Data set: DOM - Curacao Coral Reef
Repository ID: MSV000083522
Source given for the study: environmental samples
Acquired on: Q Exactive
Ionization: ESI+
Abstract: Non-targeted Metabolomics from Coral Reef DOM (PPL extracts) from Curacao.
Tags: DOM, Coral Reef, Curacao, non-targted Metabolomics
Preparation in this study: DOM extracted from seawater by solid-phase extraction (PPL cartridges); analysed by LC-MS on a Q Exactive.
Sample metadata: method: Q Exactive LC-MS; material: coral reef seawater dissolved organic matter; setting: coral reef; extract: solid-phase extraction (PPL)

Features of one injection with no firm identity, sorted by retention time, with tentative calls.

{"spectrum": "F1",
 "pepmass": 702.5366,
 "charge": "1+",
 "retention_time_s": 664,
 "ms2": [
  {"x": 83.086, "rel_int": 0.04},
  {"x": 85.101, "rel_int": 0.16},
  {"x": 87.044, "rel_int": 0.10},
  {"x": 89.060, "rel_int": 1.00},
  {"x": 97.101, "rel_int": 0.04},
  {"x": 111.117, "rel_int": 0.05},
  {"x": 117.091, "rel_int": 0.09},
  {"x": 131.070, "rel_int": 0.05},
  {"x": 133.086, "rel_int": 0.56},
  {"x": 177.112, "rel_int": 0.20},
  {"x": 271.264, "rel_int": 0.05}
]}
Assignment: Likely formula C35H72O12 ([M+NH4]+, ion C35H76NO12+). (p = 0.79).
Peak formulas, by exact mass: m/z 271.264 C17H35O2+; m/z 177.112 C8H17O4+; m/z 133.086 C6H13O3+; m/z 131.070 C6H11O3+; m/z 117.091 C6H13O2+; m/z 111.117 C8H15+; m/z 97.101 C7H13+; m/z 89.060 C4H9O2+; m/z 87.044 C4H7O2+; m/z 85.101 C6H13+; m/z 83.086 C6H11+
Candidates for C35H72O12 [M+NH4]+, with the chance of each: CCCCCCCCCCCCCOCCOCCOCCOCCOCCOCCOCCOCCOCCOCCOCCO (47%); CC(C)CCCCCCCCCCOCCOCCOCCOCCOCCOCCOCCOCCOCCOCCOCCO (4%); not listed (49%)

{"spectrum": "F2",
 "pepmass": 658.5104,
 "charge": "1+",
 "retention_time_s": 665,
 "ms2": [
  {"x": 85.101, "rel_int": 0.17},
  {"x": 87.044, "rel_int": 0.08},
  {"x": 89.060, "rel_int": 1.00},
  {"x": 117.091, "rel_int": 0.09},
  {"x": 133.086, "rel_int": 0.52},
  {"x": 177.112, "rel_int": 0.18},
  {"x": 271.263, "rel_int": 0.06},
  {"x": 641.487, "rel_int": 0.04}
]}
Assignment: [M+NH4]+ of C33H68O11; a weak lead is C13-Alcohol-10-ethoxylate, CCCCCCCCCCCCCOCCOCCOCCOCCOCCOCCOCCOCCOCCOCCO or something close to it. Likely class: Organooxygen compounds. (p = 0.52).
Peak formulas, by exact mass: m/z 271.263 C17H35O2+; m/z 177.112 C8H17O4+; m/z 133.086 C6H13O3+; m/z 117.091 C6H13O2+; m/z 89.060 C4H9O2+; m/z 87.044 C4H7O2+; m/z 85.101 C6H13+
Candidates for C33H68O11 [M+NH4]+, with the chance of each: C13-Alcohol-10-ethoxylate, CCCCCCCCCCCCCOCCOCCOCCOCCOCCOCCOCCOCCOCCOCCO (41%); CC(C)CCCCCCCCCCOCCOCCOCCOCCOCCOCCOCCOCCOCCOCCO (5%); not listed (54%)

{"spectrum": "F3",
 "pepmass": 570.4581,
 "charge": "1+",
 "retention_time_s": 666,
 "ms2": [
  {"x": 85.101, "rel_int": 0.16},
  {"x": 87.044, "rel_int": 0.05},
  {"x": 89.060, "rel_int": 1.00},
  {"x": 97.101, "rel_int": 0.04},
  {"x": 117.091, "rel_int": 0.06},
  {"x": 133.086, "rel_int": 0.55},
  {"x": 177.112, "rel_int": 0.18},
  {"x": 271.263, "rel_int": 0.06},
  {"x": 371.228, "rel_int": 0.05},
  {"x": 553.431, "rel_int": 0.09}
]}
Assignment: Likely formula C29H60O9 ([M+NH4]+, ion C29H64NO9+). Likely class: Organooxygen compounds. (p = 0.97).
Peak formulas, by exact mass: m/z 553.431 C29H61O9+; m/z 371.228 C16H35O9+; m/z 271.263 C17H35O2+; m/z 177.112 C8H17O4+; m/z 133.086 C6H13O3+; m/z 117.091 C6H13O2+; m/z 97.101 C7H13+; m/z 89.060 C4H9O2+; m/z 87.044 C4H7O2+; m/z 85.101 C6H13+
Candidates for C29H60O9 [M+NH4]+, with the chance of each: CCCCCCCCCCCCCOCCOCCOCCOCCOCCOCCOCCOCCO (24%); CCCCCCCCCCCCOCCOCCOCCOCCOCCOCCOCCOCCOC (4%); CC(C)CCCCCCCCCCOCCOCCOCCOCCOCCOCCOCCOCCO (3%); not listed (69%)

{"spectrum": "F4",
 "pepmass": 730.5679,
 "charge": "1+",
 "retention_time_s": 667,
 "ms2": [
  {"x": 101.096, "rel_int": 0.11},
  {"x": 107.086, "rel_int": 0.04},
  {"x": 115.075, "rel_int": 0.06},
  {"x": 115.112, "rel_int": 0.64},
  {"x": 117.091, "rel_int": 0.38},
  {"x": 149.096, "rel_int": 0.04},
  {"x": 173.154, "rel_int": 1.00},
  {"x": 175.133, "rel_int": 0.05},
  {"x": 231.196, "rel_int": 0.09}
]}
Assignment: Likely formula C37H76O12 ([M+NH4]+, ion C37H80NO12+). (p = 0.89).
Peak formulas, by exact mass: m/z 231.196 C13H27O3+; m/z 175.133 C9H19O3+; m/z 173.154 C10H21O2+; m/z 149.096 C10H13O+; m/z 117.091 C6H13O2+; m/z 115.112 C7H15O+; m/z 115.075 C6H11O2+; m/z 107.086 C8H11+; m/z 101.096 C6H13O+
Candidates for C37H76O12 [M+NH4]+, with the chance of each: CCCCOCC(C)OCC(C)OCC(C)OCC(C)OCC(C)OCC(C)OCC(C)OCC(C)OCC(C)OCC(C)OCC(C)O (38%); CCCCOC(C)COC(C)COC(C)COC(C)COC(C)COC(C)COC(C)COC(C)COC(C)COC(C)COC(C)CO (13%); CCCCOCCCOCCCOCCCOCCCOCCCOCCCOCCCOCCCOCCCOCCCOCCCO (3%); not listed (46%)

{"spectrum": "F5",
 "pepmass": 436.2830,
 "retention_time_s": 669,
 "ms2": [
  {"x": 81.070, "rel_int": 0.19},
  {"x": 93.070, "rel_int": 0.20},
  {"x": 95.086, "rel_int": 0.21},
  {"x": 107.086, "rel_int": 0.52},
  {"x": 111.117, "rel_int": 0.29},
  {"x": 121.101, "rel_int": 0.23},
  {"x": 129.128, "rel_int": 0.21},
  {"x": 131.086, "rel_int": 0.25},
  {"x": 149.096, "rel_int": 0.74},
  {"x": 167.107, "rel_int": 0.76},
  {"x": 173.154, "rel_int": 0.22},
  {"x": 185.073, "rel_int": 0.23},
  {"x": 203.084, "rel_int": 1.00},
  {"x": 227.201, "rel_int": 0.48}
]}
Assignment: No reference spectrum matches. Ranked ion formulas (unconfirmed): C21H43NO6P+ (96% of fragment height). Low-mass fragments fit 173.154 C10H21O2+, 167.107 C10H15O2+, 149.096 C10H13O+, 131.086 C10H11+, 129.128 C8H17O+, 121.101 C9H13+, 111.117 C8H15+, 107.086 C8H11+, 95.086 C7H11+, 93.070 C7H9+, 81.070 C6H9+.

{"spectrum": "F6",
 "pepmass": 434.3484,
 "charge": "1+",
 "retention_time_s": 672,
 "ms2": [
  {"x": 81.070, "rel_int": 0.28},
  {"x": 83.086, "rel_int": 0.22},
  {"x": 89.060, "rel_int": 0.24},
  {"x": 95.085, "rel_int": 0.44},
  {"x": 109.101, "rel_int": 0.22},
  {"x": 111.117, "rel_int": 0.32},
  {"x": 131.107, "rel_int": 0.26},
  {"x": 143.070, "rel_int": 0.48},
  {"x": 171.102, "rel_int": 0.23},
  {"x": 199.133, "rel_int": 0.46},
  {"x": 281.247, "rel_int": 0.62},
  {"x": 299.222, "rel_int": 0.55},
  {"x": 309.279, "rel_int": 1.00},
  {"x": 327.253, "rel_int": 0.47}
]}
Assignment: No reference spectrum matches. Ranked ion formulas (unconfirmed): C23H48NO6+ (69% of fragment height). Low-mass fragments fit 143.070 C7H11O3+, 131.107 C7H15O2+, 111.117 C8H15+, 109.101 C8H13+, 95.085 C7H11+, 89.060 C4H9O2+, 83.086 C6H11+, 81.070 C6H9+. Commonly read as 89.060 (polyethylene glycol unit), though other structures fit.

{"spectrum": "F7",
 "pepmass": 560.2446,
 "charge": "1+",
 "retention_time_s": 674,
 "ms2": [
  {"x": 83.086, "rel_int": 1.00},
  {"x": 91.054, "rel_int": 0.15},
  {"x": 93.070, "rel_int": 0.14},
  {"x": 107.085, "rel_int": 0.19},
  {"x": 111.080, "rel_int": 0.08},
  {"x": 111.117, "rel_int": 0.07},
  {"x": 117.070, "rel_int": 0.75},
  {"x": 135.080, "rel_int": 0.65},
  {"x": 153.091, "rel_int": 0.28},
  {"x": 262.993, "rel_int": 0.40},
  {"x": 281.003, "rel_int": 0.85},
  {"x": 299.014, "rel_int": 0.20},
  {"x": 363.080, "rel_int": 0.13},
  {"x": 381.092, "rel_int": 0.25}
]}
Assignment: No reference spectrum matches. Ranked ion formulas (unconfirmed): C24H38N3O12+ (92% of fragment height). Low-mass fragments fit 153.091 C9H13O2+, 135.080 C9H11O+, 117.070 C9H9+, 111.117 C8H15+, 111.080 C7H11O+, 107.085 C8H11+, 93.070 C7H9+, 91.054 C7H7+, 83.086 C6H11+.

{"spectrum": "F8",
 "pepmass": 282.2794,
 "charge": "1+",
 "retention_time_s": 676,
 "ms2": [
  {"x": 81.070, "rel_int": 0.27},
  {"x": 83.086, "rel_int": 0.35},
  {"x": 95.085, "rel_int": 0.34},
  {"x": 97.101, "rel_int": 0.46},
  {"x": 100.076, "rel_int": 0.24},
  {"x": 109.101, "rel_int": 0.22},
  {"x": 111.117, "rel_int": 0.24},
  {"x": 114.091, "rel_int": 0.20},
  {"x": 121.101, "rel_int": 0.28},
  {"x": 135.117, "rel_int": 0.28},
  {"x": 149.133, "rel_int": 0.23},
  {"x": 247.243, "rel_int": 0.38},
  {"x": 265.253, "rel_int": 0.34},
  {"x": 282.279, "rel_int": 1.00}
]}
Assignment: Likely formula C18H35NO ([M+H]+, ion C18H36NO+). (p = 0.76).
Peak formulas, by exact mass: m/z 282.279 C18H36NO+ (precursor); m/z 265.253 C18H33O+; m/z 149.133 C11H17+; m/z 135.117 C10H15+; m/z 121.101 C9H13+; m/z 114.091 C6H12NO+; m/z 111.117 C8H15+; m/z 109.101 C8H13+; m/z 100.076 C5H10NO+; m/z 97.101 C7H13+; m/z 95.085 C7H11+; m/z 83.086 C6H11+; m/z 81.070 C6H9+

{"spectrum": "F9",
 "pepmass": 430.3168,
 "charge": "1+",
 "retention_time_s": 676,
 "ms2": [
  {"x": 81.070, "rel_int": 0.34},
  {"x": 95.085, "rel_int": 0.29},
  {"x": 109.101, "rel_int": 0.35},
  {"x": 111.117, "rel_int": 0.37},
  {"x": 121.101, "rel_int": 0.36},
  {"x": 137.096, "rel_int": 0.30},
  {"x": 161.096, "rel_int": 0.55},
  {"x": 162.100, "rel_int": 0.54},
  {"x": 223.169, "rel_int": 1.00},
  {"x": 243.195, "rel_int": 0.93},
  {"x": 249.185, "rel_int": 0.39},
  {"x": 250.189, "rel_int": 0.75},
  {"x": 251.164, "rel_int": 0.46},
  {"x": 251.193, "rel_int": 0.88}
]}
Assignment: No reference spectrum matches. No formula scored well. Low-mass fragments fit 161.096 C11H13O+, 137.096 C9H13O+, 121.101 C9H13+, 111.117 C8H15+, 109.101 C8H13+, 95.085 C7H11+, 81.070 C6H9+.

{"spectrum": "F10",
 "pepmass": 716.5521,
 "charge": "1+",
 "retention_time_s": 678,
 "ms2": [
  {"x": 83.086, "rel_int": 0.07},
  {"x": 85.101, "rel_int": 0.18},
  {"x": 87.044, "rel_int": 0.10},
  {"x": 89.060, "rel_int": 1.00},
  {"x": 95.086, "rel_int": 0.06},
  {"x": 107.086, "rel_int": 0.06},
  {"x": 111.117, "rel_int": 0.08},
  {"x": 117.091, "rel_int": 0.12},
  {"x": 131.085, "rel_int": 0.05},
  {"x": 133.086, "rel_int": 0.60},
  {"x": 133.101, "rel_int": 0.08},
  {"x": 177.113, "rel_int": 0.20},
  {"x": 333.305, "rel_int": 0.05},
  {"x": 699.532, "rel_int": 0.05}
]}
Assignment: [M+NH4]+ of C36H74O12; a weak lead is CCCCCCCCCCCCCCOCCOCCOCCOCCOCCOCCOCCOCCOCCOCCOCCO or something close to it. (p = 0.66).
Peak formulas, by exact mass: m/z 177.113 C8H17O4+; m/z 133.101 C10H13+; m/z 133.086 C6H13O3+; m/z 131.085 C10H11+; m/z 117.091 C6H13O2+; m/z 111.117 C8H15+; m/z 107.086 C8H11+; m/z 95.086 C7H11+; m/z 89.060 C4H9O2+; m/z 87.044 C4H7O2+; m/z 85.101 C6H13+; m/z 83.086 C6H11+
Candidates for C36H74O12 [M+NH4]+, with the chance of each: CCCCCCCCCCCCCCOCCOCCOCCOCCOCCOCCOCCOCCOCCOCCOCCO (66%); not listed (34%)

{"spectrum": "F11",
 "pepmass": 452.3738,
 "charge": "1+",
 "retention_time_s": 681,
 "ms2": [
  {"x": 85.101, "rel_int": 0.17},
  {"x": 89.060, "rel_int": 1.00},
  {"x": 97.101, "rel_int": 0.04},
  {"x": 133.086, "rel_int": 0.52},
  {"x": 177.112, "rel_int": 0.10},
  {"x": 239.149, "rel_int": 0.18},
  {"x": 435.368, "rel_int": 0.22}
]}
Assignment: Best ion formula, uncertain: C27H50NO4+. This ion alone may not settle the call. (p = 0.68).
Peak formulas, by exact mass: m/z 97.101 C7H13+; m/z 85.101 C6H13+

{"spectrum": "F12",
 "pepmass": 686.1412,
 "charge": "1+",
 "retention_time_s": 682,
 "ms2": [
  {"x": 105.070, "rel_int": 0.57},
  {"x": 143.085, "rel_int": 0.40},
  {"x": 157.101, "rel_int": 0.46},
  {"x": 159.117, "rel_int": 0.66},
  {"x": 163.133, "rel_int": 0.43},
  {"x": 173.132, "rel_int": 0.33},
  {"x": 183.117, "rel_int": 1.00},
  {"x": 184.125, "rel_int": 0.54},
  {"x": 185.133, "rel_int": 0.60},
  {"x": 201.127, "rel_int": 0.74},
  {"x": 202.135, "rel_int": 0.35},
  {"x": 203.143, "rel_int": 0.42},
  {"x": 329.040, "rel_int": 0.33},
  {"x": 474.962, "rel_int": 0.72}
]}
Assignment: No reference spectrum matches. No formula scored well. Low-mass fragments fit 173.132 C13H17+, 163.133 C8H19O3+, 159.117 C12H15+, 157.101 C12H13+, 143.085 C11H11+, 105.070 C8H9+.

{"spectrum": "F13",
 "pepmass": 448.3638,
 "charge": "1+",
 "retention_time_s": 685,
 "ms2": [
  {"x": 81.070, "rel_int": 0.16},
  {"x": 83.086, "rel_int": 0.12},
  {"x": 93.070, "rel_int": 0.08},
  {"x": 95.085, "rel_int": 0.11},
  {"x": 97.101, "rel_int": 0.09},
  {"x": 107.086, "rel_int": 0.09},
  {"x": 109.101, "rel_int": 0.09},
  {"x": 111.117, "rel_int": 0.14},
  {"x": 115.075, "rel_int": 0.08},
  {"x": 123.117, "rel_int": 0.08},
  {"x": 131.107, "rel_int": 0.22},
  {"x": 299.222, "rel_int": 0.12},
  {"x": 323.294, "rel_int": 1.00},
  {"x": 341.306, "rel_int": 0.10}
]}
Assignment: Likely formula C24H46O6 ([M+NH4]+, ion C24H50NO6+). A better scan would help confirm this. (p = 0.86).
Peak formulas, by exact mass: m/z 341.306 C21H41O3+; m/z 323.294 C21H39O2+; m/z 131.107 C7H15O2+; m/z 123.117 C9H15+; m/z 115.075 C6H11O2+; m/z 111.117 C8H15+; m/z 109.101 C8H13+; m/z 107.086 C8H11+; m/z 97.101 C7H13+; m/z 95.085 C7H11+; m/z 93.070 C7H9+; m/z 83.086 C6H11+; m/z 81.070 C6H9+

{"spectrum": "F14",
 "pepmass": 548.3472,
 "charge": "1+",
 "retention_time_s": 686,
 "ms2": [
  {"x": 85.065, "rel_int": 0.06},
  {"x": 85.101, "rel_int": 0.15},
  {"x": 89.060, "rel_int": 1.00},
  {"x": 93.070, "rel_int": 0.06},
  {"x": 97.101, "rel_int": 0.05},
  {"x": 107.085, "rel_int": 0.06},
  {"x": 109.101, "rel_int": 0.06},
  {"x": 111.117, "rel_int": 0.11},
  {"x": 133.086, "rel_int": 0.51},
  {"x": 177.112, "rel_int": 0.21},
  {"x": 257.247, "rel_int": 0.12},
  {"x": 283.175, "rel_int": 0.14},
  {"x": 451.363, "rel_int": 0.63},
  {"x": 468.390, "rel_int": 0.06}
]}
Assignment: [M+NH4]+ of C24H50O10S; a weak lead is CCCCCCCCCCCCOCCOCCOCCOCCOCCOCCOS(=O)(=O)O or something close to it. Likely class: Organic sulfuric acids and derivatives. (p = 0.68).
Peak formulas, by exact mass: m/z 451.363 C24H51O7+; m/z 283.175 C12H27O7+; m/z 257.247 C16H33O2+; m/z 177.112 C8H17O4+; m/z 133.086 C6H13O3+; m/z 111.117 C8H15+; m/z 109.101 C8H13+; m/z 107.085 C8H11+; m/z 97.101 C7H13+; m/z 93.070 C7H9+; m/z 89.060 C4H9O2+; m/z 85.101 C6H13+; m/z 85.065 C5H9O+
Candidates for C24H50O10S [M+NH4]+, with the chance of each: CCCCCCCCCCCCOCCOCCOCCOCCOCCOCCOS(=O)(=O)O (68%); not listed (32%)

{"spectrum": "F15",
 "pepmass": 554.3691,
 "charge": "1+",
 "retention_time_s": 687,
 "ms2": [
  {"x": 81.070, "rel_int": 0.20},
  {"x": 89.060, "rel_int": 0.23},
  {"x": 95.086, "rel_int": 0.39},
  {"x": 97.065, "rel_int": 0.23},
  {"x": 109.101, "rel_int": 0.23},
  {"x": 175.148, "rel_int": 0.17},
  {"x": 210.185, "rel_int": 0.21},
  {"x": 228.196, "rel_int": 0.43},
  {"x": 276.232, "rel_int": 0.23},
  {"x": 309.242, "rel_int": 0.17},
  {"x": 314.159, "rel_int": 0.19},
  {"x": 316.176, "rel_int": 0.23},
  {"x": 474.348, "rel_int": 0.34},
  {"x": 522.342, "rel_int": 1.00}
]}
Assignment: Likely formula C30H51NO8 ([M+H]+, ion C30H52NO8+). (p = 0.85).
Peak formulas, by exact mass: m/z 522.342 C29H48NO7+; m/z 316.176 C15H26NO6+; m/z 314.159 C15H24NO6+; m/z 309.242 C19H33O3+; m/z 276.232 C18H30NO+; m/z 228.196 C13H26NO2+; m/z 210.185 C13H24NO+; m/z 175.148 C13H19+; m/z 109.101 C8H13+; m/z 97.065 C6H9O+; m/z 95.086 C7H11+; m/z 81.070 C6H9+

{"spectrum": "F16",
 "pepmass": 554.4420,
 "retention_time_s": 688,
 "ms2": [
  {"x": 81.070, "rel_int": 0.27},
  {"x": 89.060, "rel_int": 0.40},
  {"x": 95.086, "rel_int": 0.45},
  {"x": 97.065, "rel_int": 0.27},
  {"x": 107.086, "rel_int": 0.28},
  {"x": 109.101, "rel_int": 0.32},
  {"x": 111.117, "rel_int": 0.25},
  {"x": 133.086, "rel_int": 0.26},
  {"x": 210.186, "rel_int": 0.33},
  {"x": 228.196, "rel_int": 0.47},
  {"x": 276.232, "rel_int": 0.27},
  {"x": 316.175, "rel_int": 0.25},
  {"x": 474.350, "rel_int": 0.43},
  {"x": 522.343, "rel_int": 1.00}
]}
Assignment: Best ion formula, uncertain: C32H60NO6+. The call may need more than this one scan. (p = 0.65).
Peak formulas, by exact mass: m/z 316.175 C15H26NO6+; m/z 276.232 C18H30NO+; m/z 228.196 C13H26NO2+; m/z 210.186 C13H24NO+; m/z 111.117 C8H15+; m/z 109.101 C8H13+; m/z 107.086 C8H11+; m/z 97.065 C6H9O+; m/z 95.086 C7H11+; m/z 81.070 C6H9+

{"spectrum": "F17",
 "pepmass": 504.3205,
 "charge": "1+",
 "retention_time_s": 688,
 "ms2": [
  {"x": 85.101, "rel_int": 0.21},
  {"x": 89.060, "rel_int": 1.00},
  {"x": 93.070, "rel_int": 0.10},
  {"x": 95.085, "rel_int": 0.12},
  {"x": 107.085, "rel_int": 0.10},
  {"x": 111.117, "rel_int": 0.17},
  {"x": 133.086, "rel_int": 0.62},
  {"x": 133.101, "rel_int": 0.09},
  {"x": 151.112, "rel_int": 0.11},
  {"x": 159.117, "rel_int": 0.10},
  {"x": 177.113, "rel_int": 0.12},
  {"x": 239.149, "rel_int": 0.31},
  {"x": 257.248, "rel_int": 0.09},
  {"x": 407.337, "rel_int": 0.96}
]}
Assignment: Likely formula C22H46O9S ([M+NH4]+, ion C22H50NO9S+). (p = 0.78).
Peak formulas, by exact mass: m/z 407.337 C22H47O6+; m/z 257.248 C16H33O2+; m/z 239.149 C10H23O6+; m/z 177.113 C8H17O4+; m/z 159.117 C12H15+; m/z 151.112 C10H15O+; m/z 133.101 C10H13+; m/z 133.086 C6H13O3+; m/z 111.117 C8H15+; m/z 107.085 C8H11+; m/z 95.085 C7H11+; m/z 93.070 C7H9+; m/z 89.060 C4H9O2+; m/z 85.101 C6H13+
Candidates for C22H46O9S [M+NH4]+, with the chance of each: C12-alkyl-5-ethoxy-sulfate, CCCCCCCCCCCCOCCOCCOCCOCCOCCOS(=O)(=O)O (30%); not listed (70%)

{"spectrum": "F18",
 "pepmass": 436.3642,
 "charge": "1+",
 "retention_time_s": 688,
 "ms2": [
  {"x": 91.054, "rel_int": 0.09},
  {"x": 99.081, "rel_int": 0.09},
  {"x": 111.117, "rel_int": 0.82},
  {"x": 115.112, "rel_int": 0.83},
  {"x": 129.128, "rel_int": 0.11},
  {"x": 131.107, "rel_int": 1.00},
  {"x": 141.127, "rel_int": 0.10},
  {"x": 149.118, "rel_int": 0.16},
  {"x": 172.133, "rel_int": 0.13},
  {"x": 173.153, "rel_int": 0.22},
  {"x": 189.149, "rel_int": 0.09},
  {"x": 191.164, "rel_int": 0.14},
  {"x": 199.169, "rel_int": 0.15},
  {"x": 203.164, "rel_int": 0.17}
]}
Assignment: Likely formula C23H46O6 ([M+NH4]+, ion C23H50NO6+). A better scan would help confirm this. (p = 0.77).
Peak formulas, by exact mass: m/z 203.164 C11H23O3+; m/z 199.169 C12H23O2+; m/z 191.164 C10H23O3+; m/z 189.149 C10H21O3+; m/z 173.153 C10H21O2+; m/z 172.133 C9H18NO2+; m/z 149.118 C7H17O3+; m/z 141.127 C9H17O+; m/z 131.107 C7H15O2+; m/z 129.128 C8H17O+; m/z 115.112 C7H15O+; m/z 111.117 C8H15+; m/z 99.081 C6H11O+; m/z 91.054 C7H7+

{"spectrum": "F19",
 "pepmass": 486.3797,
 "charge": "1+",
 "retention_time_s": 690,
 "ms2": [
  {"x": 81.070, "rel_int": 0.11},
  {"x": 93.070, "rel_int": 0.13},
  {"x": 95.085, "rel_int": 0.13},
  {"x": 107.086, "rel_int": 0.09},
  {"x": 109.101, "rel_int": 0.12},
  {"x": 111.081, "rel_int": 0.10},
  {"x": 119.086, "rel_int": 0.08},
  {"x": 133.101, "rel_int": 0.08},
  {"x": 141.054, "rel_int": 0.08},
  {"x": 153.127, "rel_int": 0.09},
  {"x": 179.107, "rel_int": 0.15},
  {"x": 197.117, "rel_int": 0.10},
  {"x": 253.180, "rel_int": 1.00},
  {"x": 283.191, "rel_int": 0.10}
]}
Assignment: Likely formula C27H48O6 ([M+NH4]+, ion C27H52NO6+). (p = 0.81).
Peak formulas, by exact mass: m/z 283.191 C16H27O4+; m/z 253.180 C15H25O3+; m/z 197.117 C11H17O3+; m/z 179.107 C11H15O2+; m/z 153.127 C10H17O+; m/z 141.054 C7H9O3+; m/z 133.101 C10H13+; m/z 119.086 C9H11+; m/z 111.081 C7H11O+; m/z 109.101 C8H13+; m/z 107.086 C8H11+; m/z 95.085 C7H11+; m/z 93.070 C7H9+; m/z 81.070 C6H9+

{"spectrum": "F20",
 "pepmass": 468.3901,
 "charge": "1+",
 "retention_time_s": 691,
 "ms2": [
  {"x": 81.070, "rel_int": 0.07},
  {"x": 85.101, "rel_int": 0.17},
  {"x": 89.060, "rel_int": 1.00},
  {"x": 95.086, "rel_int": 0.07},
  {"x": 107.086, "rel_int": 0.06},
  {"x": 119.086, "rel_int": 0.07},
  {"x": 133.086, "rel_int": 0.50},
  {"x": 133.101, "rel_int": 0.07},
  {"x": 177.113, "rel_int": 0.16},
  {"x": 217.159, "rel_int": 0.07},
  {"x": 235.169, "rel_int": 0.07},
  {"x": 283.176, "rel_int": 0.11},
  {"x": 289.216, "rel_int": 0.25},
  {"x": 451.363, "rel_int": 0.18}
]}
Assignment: Best ion formula, uncertain: C24H54NO7+. This ion alone may not settle the call. (p = 0.90).
Peak formulas, by exact mass: m/z 451.363 C24H51O7+; m/z 283.176 C12H27O7+; m/z 235.169 C15H23O2+; m/z 217.159 C15H21O+; m/z 133.101 C10H13+; m/z 119.086 C9H11+; m/z 107.086 C8H11+; m/z 95.086 C7H11+; m/z 85.101 C6H13+; m/z 81.070 C6H9+

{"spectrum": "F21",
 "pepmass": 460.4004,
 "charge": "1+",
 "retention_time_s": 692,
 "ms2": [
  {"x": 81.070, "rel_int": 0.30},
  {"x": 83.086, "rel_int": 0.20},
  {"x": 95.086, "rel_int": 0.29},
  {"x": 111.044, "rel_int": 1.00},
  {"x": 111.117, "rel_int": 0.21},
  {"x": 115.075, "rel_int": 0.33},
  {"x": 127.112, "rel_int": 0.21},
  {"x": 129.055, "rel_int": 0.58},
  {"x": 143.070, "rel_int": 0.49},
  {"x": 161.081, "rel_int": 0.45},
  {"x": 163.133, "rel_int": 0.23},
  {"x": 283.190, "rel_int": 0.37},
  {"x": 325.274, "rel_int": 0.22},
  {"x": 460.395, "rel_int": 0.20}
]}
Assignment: Likely formula C26H50O5 ([M+NH4]+, ion C26H54NO5+). A better scan would help confirm this. (p = 0.80).
Peak formulas, by exact mass: m/z 460.395 C26H54NO5+ (precursor); m/z 163.133 C8H19O3+; m/z 161.081 C7H13O4+; m/z 143.070 C7H11O3+; m/z 129.055 C6H9O3+; m/z 127.112 C8H15O+; m/z 115.075 C6H11O2+; m/z 111.117 C8H15+; m/z 111.044 C6H7O2+; m/z 95.086 C7H11+; m/z 83.086 C6H11+; m/z 81.070 C6H9+

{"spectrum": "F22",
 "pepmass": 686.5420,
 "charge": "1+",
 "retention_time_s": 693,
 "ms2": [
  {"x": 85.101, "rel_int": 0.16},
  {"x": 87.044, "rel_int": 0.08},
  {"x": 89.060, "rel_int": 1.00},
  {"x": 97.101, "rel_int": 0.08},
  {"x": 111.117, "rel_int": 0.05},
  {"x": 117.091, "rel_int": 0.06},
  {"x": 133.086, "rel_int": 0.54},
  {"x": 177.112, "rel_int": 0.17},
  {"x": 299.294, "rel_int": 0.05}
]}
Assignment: [M+NH4]+ of C35H72O11; a weak lead is CCCCCCCCCCCCCCCOCCOCCOCCOCCOCCOCCOCCOCCOCCOCCO or something close to it. (p = 0.63).
Peak formulas, by exact mass: m/z 299.294 C19H39O2+; m/z 177.112 C8H17O4+; m/z 133.086 C6H13O3+; m/z 117.091 C6H13O2+; m/z 111.117 C8H15+; m/z 97.101 C7H13+; m/z 89.060 C4H9O2+; m/z 87.044 C4H7O2+; m/z 85.101 C6H13+
Candidates for C35H72O11 [M+NH4]+, with the chance of each: CCCCCCCCCCCCCCCOCCOCCOCCOCCOCCOCCOCCOCCOCCOCCO (63%); not listed (37%)

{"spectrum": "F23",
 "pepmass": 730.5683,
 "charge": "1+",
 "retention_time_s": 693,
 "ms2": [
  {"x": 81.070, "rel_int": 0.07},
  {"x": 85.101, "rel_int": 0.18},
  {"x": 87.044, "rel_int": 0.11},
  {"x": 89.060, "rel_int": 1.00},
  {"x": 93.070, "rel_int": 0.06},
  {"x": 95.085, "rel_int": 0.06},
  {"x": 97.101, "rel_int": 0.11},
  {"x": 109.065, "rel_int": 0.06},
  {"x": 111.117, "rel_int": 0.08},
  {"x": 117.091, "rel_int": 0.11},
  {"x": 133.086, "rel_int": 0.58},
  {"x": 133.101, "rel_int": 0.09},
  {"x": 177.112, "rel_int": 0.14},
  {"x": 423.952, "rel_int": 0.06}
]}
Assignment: [M+NH4]+ of C37H76O12; a weak lead is CCCCCCCCCCCCCCCOCCOCCOCCOCCOCCOCCOCCOCCOCCOCCOCCO or something close to it. (p = 0.51).
Peak formulas, by exact mass: m/z 177.112 C8H17O4+; m/z 133.101 C10H13+; m/z 133.086 C6H13O3+; m/z 117.091 C6H13O2+; m/z 111.117 C8H15+; m/z 109.065 C7H9O+; m/z 97.101 C7H13+; m/z 95.085 C7H11+; m/z 93.070 C7H9+; m/z 89.060 C4H9O2+; m/z 87.044 C4H7O2+; m/z 85.101 C6H13+; m/z 81.070 C6H9+
Candidates for C37H76O12 [M+NH4]+, with the chance of each: CCCCCCCCCCCCCCCOCCOCCOCCOCCOCCOCCOCCOCCOCCOCCOCCO (41%); not listed (59%)

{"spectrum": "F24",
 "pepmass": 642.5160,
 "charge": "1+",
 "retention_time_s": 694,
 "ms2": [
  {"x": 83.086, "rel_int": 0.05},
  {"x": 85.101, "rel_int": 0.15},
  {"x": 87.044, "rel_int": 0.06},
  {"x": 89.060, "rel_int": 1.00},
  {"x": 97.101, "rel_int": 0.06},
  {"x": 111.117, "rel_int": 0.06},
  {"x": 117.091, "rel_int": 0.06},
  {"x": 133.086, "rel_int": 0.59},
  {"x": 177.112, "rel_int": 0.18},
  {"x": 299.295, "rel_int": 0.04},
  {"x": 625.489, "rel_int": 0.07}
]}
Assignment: [M+NH4]+ of C33H68O10; a weak lead is CCCCCCCCCCCCCCCOCCOCCOCCOCCOCCOCCOCCOCCOCCO or something close to it. Likely class: Organooxygen compounds. (p = 0.51).
Peak formulas, by exact mass: m/z 625.489 C33H69O10+; m/z 299.295 C19H39O2+; m/z 177.112 C8H17O4+; m/z 133.086 C6H13O3+; m/z 117.091 C6H13O2+; m/z 111.117 C8H15+; m/z 97.101 C7H13+; m/z 89.060 C4H9O2+; m/z 87.044 C4H7O2+; m/z 85.101 C6H13+; m/z 83.086 C6H11+
Candidates for C33H68O10 [M+NH4]+, with the chance of each: CCCCCCCCCCCCCCCOCCOCCOCCOCCOCCOCCOCCOCCOCCO (51%); not listed (49%)

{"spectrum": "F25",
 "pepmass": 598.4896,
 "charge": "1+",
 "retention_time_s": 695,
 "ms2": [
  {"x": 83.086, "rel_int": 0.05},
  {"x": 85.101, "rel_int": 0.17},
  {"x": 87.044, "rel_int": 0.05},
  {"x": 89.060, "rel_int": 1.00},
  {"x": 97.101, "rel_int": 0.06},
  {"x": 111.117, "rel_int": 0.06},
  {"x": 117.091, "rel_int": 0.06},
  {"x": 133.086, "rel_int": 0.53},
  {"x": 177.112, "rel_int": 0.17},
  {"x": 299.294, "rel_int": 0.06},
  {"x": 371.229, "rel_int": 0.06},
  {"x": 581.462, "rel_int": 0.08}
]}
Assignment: [M+NH4]+ of C31H64O9; a weak lead is CCCCCCCCCCCCCCCOCCOCCOCCOCCOCCOCCOCCOCCO or something close to it. Likely class: Organooxygen compounds. (p = 0.68).
Peak formulas, by exact mass: m/z 581.462 C31H65O9+; m/z 371.229 C16H35O9+; m/z 299.294 C19H39O2+; m/z 117.091 C6H13O2+; m/z 111.117 C8H15+; m/z 97.101 C7H13+; m/z 87.044 C4H7O2+; m/z 85.101 C6H13+; m/z 83.086 C6H11+
Candidates for C31H64O9 [M+NH4]+, with the chance of each: CCCCCCCCCCCCCCCOCCOCCOCCOCCOCCOCCOCCOCCO (68%); not listed (32%)

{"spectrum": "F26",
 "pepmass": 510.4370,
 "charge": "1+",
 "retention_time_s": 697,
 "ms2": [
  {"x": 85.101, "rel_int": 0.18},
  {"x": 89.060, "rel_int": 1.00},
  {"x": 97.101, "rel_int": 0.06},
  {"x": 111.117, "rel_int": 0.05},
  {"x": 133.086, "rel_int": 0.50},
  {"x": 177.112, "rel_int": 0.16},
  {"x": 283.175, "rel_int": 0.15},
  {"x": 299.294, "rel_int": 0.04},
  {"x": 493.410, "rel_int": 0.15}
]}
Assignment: [M+NH4]+ of C27H56O7; a weak lead is CCCCCCCCCCCCCCCOCCOCCOCCOCCOCCOCCO or something close to it. Likely class: Organooxygen compounds. (p = 0.50).
Peak formulas, by exact mass: m/z 493.410 C27H57O7+; m/z 283.175 C12H27O7+; m/z 111.117 C8H15+; m/z 97.101 C7H13+; m/z 85.101 C6H13+
Candidates for C27H56O7 [M+NH4]+, with the chance of each: CCCCCCCCCCCCCCCOCCOCCOCCOCCOCCOCCO (50%); not listed (50%)

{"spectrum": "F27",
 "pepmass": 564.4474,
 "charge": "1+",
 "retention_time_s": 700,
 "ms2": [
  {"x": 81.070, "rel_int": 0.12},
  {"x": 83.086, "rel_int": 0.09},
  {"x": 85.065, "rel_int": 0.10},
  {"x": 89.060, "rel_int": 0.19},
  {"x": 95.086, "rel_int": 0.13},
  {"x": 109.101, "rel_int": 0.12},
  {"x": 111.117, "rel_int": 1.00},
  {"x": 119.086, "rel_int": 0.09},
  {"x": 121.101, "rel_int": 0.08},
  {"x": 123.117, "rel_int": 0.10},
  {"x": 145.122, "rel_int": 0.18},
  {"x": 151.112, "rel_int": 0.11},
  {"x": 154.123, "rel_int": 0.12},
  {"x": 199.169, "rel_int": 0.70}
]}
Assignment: Best ion formula, uncertain: C30H62NO8+. This ion alone may not settle the call. (p = 0.59).
Peak formulas, by exact mass: m/z 199.169 C12H23O2+; m/z 154.123 C9H16NO+; m/z 151.112 C10H15O+; m/z 145.122 C8H17O2+; m/z 123.117 C9H15+; m/z 121.101 C9H13+; m/z 119.086 C9H11+; m/z 111.117 C8H15+; m/z 109.101 C8H13+; m/z 95.086 C7H11+; m/z 85.065 C5H9O+; m/z 83.086 C6H11+; m/z 81.070 C6H9+

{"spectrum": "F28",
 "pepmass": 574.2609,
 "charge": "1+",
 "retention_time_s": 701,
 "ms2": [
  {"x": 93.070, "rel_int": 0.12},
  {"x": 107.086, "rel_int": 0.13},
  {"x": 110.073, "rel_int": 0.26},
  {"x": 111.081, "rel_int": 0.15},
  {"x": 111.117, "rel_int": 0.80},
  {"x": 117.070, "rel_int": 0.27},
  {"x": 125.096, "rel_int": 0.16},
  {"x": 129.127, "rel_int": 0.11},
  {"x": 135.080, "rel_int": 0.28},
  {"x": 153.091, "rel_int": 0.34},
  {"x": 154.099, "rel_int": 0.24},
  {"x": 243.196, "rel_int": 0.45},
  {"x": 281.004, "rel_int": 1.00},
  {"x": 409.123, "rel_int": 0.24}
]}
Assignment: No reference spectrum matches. Ranked ion formulas (unconfirmed): C25H40N3O12+ (95% of fragment height). Under C25H40N3O12+: peaks explained: 243.196 C14H27O3+, 153.091 C9H13O2+, 135.080 C9H11O+, 129.127 C8H17O+, 125.096 C8H13O+, 117.070 C9H9+, 111.117 C8H15+, 111.081 C7H11O+, 107.086 C8H11+, 93.070 C7H9+.

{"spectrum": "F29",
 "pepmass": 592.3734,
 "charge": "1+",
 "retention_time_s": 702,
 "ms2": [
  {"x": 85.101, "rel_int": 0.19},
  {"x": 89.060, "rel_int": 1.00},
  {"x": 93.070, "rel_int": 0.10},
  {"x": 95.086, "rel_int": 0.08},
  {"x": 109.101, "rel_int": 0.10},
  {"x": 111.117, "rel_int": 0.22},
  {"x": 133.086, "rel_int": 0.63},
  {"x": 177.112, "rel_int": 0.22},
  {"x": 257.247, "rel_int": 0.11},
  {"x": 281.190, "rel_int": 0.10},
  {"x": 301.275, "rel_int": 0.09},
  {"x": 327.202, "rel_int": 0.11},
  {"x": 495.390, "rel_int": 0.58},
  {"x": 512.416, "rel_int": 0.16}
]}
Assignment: [M+NH4]+ of C26H54O11S; a weak lead is CCCCCCCCCCCCOCCOCCOCCOCCOCCOCCOCCOS(=O)(=O)O or something close to it. Likely class: Organic sulfuric acids and derivatives. (p = 0.53).
Peak formulas, by exact mass: m/z 495.390 C26H55O8+; m/z 327.202 C14H31O8+; m/z 301.275 C18H37O3+; m/z 281.190 C20H25O+; m/z 257.247 C16H33O2+; m/z 177.112 C8H17O4+; m/z 133.086 C6H13O3+; m/z 111.117 C8H15+; m/z 109.101 C8H13+; m/z 95.086 C7H11+; m/z 93.070 C7H9+; m/z 89.060 C4H9O2+; m/z 85.101 C6H13+
Candidates for C26H54O11S [M+NH4]+, with the chance of each: CCCCCCCCCCCCOCCOCCOCCOCCOCCOCCOCCOS(=O)(=O)O (53%); not listed (47%)
